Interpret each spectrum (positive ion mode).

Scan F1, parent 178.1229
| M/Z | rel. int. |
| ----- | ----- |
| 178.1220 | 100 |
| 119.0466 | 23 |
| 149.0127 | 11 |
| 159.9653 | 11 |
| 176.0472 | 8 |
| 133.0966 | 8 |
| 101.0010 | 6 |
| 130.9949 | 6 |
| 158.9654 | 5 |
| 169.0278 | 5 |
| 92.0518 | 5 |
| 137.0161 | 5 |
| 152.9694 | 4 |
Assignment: The ion is C11H16NO+. This scan alone may not settle the call. Elutes at 1.6 min.

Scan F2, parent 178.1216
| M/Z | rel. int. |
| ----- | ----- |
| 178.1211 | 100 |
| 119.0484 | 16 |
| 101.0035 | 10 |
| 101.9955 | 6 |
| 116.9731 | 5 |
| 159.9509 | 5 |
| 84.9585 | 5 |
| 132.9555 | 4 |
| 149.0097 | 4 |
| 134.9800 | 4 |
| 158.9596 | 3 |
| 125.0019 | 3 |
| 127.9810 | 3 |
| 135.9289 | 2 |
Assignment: Mass differences fit C3H9N to 119.0484. The ion is C11H16NO+. This scan alone may not settle the call. Elutes at 1.6 min.

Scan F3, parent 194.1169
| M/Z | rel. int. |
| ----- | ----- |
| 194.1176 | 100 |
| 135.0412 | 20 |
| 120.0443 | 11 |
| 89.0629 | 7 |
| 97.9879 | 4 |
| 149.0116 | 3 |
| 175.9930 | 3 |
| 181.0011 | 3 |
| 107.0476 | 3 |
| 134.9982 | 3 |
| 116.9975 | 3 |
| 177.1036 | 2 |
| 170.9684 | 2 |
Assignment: Ion C11H16NO2+, likely [M+H]+ of C11H15NO2; structure open. Elutes at 1.6 min.

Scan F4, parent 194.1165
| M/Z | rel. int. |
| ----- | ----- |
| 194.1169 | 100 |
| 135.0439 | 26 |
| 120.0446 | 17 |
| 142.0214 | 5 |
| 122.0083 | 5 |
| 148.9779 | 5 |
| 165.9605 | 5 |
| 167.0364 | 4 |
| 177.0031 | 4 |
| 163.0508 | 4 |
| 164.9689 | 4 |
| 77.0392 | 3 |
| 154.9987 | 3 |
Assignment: Mass differences fit C3H9N to 135.0439. Best ion formula, uncertain: C11H16NO2+. (p = 0.59). Elutes at 1.6 min.
Chance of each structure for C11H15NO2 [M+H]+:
Butyl anthranilate, CCCCOC(=O)c1ccccc1N 0.13
1,3-Benzodioxolylbutanamine, CCC(N)Cc1ccc2c(c1)OCO2 0.03
other 0.84

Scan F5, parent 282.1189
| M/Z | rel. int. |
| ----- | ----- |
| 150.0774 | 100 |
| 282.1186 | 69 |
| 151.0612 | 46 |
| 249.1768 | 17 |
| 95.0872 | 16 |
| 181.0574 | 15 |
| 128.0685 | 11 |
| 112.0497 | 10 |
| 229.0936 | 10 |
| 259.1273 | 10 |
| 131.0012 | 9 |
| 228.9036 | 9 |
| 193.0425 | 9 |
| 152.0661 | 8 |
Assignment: Mass differences fit C5H8O4 to 150.0774. Best ion formula, uncertain: C11H16N5O4+. (p = 0.59). Elutes at 1.7 min.

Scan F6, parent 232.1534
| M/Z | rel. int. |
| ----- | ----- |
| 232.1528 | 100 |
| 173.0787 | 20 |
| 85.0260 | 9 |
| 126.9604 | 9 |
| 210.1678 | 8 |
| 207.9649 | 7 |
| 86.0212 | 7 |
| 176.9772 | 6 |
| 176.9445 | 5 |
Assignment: Mass differences fit C3H9N to 173.0787. Best ion formula, uncertain: C11H22NO4+. Elutes at 1.7 min.

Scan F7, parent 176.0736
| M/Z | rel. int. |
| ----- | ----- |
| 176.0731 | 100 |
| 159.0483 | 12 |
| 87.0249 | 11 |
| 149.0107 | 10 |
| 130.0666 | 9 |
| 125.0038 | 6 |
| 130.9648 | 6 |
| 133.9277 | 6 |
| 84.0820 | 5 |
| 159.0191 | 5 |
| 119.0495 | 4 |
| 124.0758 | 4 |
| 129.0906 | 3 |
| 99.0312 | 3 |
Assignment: Low-mass fragments fit 84.0820 C5H10N+. Elutes at 1.7 min.

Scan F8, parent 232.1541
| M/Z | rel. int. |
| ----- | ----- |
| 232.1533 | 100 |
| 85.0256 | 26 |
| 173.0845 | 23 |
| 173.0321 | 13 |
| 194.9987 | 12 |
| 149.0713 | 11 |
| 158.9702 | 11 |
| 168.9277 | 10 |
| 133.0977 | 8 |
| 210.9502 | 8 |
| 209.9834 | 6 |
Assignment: Best ion formula, uncertain: C11H22NO4+. Elutes at 1.7 min.

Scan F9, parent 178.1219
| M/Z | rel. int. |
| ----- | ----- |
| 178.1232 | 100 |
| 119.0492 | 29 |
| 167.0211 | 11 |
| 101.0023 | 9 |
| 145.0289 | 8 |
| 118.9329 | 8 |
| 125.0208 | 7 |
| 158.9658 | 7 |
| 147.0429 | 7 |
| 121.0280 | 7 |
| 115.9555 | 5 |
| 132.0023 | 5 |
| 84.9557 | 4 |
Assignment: Mass differences fit C3H9N to 119.0492. Best ion formula, uncertain: C11H16NO+. This scan alone may not settle the call. Elutes at 1.8 min.

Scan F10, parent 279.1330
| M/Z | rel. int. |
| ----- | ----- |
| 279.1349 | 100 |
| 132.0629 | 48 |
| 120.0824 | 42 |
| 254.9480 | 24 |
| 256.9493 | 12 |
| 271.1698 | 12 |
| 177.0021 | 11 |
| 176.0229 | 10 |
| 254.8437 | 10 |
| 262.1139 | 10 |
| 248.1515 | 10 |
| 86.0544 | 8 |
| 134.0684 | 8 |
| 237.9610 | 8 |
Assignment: Best ion formula, uncertain: C14H19N2O4+. This scan alone may not settle the call. Much of the strong signal is not assigned to this ion. Elutes at 1.8 min.

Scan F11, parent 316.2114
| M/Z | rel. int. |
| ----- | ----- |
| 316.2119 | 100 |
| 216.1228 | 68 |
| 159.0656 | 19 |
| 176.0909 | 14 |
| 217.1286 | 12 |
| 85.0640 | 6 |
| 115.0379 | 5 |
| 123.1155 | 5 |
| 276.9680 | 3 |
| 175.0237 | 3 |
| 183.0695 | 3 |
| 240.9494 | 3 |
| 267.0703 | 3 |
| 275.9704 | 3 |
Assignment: [M+H]+ of C16H29NO5; best candidate, uncertain: COC(=O)CCC(=O)OCCN1C(C)(C)CC(O)CC1(C)C. (p = 0.61). Elutes at 1.9 min.
Chance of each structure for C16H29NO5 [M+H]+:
COC(=O)CCC(=O)OCCN1C(C)(C)CC(O)CC1(C)C 0.61
C=C(CC(=O)OC)OOCCN1C(C)(C)CC(O)CC1(C)C 0.06
COC(=O)CCC(=O)OCCN1C(C)(C)CCC(O)C1(C)C 0.03
other 0.30

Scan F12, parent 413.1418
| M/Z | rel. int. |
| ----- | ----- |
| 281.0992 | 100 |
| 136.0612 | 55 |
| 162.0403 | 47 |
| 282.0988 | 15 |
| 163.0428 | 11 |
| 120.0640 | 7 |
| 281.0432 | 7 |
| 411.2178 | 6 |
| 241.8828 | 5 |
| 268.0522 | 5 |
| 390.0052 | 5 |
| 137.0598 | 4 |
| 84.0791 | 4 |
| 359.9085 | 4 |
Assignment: Mass differences fit C5H8O4 to 281.0992. Likely N6-Threonylcarbamoyladenosine, CC(O)C(NC(=O)Nc1ncnc2c1ncn2C1OC(CO)C(O)C1O)C(=O)O or a close isomer (C15H20N6O8, [M+H]+). Class: Purine nucleosides. (p = 0.89). Elutes at 1.9 min.
Chance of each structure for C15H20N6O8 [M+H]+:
N6-Threonylcarbamoyladenosine, CC(O)C(NC(=O)Nc1ncnc2c1ncn2C1OC(CO)C(O)C1O)C(=O)O 0.36
other 0.64

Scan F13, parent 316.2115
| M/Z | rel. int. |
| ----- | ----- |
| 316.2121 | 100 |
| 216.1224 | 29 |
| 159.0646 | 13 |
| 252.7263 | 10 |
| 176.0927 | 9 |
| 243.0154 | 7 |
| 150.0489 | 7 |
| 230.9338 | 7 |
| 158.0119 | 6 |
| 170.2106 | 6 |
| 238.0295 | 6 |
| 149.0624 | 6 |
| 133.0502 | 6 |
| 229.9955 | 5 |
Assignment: Best ion formula, uncertain: C16H30NO5+. Elutes at 2.0 min.

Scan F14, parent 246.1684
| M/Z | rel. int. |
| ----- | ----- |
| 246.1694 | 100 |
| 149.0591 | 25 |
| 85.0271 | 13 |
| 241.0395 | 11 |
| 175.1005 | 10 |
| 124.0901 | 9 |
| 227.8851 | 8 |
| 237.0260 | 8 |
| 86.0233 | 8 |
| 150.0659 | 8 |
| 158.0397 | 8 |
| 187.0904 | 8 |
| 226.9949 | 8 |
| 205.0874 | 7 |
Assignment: Best ion formula, uncertain: C12H24NO4+. This scan alone may not settle the call. Elutes at 2.0 min.

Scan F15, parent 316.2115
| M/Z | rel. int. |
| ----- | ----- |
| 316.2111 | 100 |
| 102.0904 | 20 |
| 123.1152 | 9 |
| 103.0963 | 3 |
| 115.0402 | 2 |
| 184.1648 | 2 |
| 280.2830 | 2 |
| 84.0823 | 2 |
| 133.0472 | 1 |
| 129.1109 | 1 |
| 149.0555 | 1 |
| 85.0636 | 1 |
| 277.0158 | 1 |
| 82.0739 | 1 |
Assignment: Best ion formula, uncertain: C16H30NO5+. This scan alone may not settle the call. (p = 0.69). Elutes at 2.0 min.
Chance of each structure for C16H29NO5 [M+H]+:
COC(=O)CCC(=O)OCCN1C(C)(C)CC(O)CC1(C)C 0.24
C=C(CC(=O)OC)OOCCN1C(C)(C)CC(O)CC1(C)C 0.13
other 0.63

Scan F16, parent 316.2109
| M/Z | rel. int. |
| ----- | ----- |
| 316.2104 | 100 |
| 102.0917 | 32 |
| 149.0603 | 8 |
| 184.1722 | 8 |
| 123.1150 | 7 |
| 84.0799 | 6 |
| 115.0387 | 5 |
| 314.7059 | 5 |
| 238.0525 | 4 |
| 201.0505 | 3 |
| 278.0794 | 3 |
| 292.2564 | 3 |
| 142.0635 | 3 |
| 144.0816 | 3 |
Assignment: Ion C16H30NO5+, likely [M+H]+ of C16H29NO5; structure open. This scan alone may not settle the call. (p = 0.84). Elutes at 2.0 min.
Chance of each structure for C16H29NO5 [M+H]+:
COC(=O)CCC(=O)OCCN1C(C)(C)CC(O)CC1(C)C 0.09
CC1(C)CC(OC(=O)CCCC(=O)O)CC(C)(C)N1CCO (in silico) 0.03
other 0.88

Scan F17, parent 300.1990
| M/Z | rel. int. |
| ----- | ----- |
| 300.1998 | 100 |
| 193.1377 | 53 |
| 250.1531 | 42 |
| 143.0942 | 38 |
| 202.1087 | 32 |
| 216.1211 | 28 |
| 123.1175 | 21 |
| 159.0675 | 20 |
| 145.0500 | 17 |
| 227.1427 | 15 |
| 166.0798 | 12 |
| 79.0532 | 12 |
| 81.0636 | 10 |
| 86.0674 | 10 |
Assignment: Low-mass fragments fit 123.1175 C9H15+. Elutes at 2.0 min.

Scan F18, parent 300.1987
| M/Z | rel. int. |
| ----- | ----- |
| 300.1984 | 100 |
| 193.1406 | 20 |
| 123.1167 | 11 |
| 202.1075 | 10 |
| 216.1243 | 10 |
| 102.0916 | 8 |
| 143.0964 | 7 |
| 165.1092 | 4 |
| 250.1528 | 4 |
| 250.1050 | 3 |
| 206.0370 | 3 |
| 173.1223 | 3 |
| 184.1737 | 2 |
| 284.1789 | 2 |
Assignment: Low-mass fragments fit 123.1167 C9H15+. Elutes at 2.1 min.

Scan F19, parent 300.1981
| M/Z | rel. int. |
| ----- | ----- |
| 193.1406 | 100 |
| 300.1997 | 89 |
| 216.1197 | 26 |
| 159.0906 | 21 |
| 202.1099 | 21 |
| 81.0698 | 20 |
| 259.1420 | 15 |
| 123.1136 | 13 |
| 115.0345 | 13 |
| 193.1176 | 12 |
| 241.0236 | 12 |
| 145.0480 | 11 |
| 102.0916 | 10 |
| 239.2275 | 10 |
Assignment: Low-mass fragments fit 81.0698 C6H9+. Elutes at 2.1 min.

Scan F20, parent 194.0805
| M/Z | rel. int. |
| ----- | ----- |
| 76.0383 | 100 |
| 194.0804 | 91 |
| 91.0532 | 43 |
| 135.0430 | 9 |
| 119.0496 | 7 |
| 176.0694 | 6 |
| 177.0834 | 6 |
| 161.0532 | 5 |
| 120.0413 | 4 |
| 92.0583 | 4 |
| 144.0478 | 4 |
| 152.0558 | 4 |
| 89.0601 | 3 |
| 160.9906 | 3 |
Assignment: Low-mass fragments fit 76.0383 C2H6NO2+. Tentative formulas, best first: C10H12NO3+ 0.91. Top candidate: [M+H]+ of C10H11NO3. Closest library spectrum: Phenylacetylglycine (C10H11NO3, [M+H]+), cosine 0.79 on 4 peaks; too weak to name it. Elutes at 2.1 min.

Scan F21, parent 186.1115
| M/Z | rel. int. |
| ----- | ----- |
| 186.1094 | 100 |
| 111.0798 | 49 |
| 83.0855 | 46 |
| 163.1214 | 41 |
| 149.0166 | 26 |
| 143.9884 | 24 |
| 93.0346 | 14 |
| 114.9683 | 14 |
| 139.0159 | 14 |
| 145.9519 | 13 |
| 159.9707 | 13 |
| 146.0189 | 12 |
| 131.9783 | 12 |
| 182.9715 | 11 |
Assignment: Mass differences fit C2H5NO2 to 111.0798. Low-mass fragments fit 83.0855 C6H11+. Elutes at 2.2 min.

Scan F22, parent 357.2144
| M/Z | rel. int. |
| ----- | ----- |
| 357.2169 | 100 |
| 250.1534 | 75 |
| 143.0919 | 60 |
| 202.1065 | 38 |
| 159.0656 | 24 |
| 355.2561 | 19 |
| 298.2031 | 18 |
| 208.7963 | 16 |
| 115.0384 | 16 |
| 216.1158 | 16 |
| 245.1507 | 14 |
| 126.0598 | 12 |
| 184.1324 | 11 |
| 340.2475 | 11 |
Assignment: Low-mass fragments fit 143.0919 C5H11N4O+. Elutes at 2.3 min.

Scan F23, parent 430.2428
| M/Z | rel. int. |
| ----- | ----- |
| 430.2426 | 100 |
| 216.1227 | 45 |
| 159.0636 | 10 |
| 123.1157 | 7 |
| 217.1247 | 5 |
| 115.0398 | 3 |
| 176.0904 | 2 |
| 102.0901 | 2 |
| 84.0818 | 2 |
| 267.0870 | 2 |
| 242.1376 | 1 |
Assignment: Likely COC(=O)CCC(=O)OCCN1C(C)(C)CC(OC(=O)CCC(=O)OC)CC1(C)C (C21H35NO8, [M+H]+). (p = 0.75). Elutes at 2.3 min.
Chance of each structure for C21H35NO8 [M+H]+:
COC(=O)CCC(=O)OCCN1C(C)(C)CC(OC(=O)CCC(=O)OC)CC1(C)C 0.75
other 0.25

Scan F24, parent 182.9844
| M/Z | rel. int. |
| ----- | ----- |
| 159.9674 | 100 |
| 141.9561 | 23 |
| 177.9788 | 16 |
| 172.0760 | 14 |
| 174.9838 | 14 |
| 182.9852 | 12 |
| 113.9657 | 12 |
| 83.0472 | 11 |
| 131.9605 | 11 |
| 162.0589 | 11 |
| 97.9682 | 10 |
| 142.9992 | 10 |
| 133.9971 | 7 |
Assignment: Reads as inorganic or metal-containing ion. (p = 0.80). Elutes at 2.3 min.

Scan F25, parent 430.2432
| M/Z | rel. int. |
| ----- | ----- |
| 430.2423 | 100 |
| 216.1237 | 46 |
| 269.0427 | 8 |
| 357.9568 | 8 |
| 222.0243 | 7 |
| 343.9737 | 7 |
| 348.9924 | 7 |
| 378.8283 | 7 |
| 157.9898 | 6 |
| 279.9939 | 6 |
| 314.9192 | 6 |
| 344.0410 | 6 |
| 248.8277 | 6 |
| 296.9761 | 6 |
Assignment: The ion is C21H36NO8+. This scan alone may not settle the call. Elutes at 2.3 min.

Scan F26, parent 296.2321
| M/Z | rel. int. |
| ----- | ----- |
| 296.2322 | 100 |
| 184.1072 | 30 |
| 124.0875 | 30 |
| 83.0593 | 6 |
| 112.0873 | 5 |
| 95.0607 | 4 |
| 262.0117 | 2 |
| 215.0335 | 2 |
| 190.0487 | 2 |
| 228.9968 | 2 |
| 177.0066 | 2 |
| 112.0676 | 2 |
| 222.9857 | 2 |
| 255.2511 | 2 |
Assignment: Low-mass fragments fit 95.0607 C5H7N2+. Tentative formulas, best first: C16H30N3O2+ 0.24. Elutes at 2.3 min.

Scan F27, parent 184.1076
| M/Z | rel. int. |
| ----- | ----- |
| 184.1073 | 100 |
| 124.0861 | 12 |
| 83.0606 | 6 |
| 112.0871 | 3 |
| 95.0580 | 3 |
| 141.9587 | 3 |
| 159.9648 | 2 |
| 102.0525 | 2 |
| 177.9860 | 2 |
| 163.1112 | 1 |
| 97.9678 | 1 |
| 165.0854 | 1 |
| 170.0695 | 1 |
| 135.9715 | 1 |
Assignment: Mass differences fit C2H4O2 to 124.0861. Ion C8H14N3O2+, likely [M+H]+ of C8H13N3O2; structure open. This scan alone may not settle the call. (p = 0.77). Elutes at 2.4 min.

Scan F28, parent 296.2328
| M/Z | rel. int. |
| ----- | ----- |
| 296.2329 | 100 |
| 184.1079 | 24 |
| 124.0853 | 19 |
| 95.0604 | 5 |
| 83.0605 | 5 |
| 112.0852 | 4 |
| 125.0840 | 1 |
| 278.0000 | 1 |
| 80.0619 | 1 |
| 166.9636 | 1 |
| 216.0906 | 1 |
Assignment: Low-mass fragments fit 95.0604 C5H7N2+, 83.0605 C4H7N2+. Elutes at 2.4 min.

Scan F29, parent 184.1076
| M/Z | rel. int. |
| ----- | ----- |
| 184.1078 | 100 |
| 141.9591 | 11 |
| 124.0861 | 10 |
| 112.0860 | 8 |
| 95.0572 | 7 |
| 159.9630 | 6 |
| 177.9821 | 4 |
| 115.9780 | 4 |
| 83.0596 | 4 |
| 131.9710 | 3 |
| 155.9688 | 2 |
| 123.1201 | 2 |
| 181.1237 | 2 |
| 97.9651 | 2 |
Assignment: Mass differences fit C2H4O2 to 124.0861. Ion C8H14N3O2+, likely [M+H]+ of C8H13N3O2; structure open. Elutes at 2.4 min.

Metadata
Source: Mus musculus
Instrument: Bruker impact HD (Q-TOF)
Preparation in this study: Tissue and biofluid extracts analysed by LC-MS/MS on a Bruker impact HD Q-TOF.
Sample: time: embryonic day 17.5
Dataset: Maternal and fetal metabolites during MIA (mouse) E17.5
Tags: Microbiome, pregnancy, fetomaternal
